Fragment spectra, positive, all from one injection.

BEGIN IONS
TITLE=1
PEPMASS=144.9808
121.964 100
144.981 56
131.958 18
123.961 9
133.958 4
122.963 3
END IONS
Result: Likely inorganic or metal-containing ion. (p = 0.80). Retention 13.9 min.

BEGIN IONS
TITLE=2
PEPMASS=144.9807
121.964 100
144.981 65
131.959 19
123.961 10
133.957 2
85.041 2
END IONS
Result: Likely inorganic or metal-containing ion. (p = 0.80). Retention 13.9 min.

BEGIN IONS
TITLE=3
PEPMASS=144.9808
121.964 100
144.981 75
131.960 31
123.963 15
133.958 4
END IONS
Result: Likely inorganic or metal-containing ion. (p = 0.80). Retention 14.0 min.

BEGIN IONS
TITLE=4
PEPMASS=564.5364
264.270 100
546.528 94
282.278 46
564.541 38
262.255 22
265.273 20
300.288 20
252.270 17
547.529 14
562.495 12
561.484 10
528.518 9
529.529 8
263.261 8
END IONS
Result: Composition C36H70NO3+; not identified further. Retention 14.0 min.

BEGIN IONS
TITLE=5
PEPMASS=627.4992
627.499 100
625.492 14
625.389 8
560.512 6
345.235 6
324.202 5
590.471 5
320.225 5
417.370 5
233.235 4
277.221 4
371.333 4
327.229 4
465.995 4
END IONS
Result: No confident match or formula. Retention 14.0 min.

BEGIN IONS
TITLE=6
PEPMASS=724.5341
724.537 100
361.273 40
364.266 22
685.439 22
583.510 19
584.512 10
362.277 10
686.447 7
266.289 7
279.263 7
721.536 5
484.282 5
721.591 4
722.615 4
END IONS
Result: Losses from the precursor: C2H8NO4P to 583.510. Retention 14.1 min.

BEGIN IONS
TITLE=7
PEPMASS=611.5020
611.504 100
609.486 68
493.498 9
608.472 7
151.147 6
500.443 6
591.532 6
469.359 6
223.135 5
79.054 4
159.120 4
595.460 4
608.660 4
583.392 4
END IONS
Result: Small ions: 151.147 C11H19+, 79.054 C6H7+. Retention 14.1 min.

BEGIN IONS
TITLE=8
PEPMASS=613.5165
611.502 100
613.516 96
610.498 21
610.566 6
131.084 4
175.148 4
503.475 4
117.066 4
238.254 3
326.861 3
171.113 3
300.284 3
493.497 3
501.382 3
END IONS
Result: Tentative composition C40H69O4+. This scan alone may not settle the call. Retention 14.1 min.

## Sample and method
Organism or sample type: Mus musculus
Instrument: maXis
Study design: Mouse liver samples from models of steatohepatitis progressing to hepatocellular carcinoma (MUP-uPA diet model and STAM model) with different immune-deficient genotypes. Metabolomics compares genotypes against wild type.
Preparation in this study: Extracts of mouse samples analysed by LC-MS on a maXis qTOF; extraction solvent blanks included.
Model: MUP-uPA
Genotype: Iga knockout
Study: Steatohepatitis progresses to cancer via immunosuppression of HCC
